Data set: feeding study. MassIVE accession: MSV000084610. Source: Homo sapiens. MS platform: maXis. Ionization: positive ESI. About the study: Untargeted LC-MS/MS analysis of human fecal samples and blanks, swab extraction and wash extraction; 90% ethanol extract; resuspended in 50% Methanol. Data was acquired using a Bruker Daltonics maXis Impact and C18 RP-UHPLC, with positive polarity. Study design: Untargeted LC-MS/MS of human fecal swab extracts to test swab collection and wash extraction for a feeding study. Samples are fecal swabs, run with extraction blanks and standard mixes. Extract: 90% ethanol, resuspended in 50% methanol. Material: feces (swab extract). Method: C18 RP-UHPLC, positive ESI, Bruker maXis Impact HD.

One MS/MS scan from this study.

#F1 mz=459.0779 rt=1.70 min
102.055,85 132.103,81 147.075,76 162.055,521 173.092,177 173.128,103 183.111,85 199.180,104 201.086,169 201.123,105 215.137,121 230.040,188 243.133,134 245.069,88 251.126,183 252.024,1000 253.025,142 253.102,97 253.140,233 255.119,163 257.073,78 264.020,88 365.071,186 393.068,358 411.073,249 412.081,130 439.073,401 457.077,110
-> Precursor loses HF to 439.073, CH4S to 411.073. Small ions: 132.103 C6H14NO2+, 102.055 C4H8NO2+.
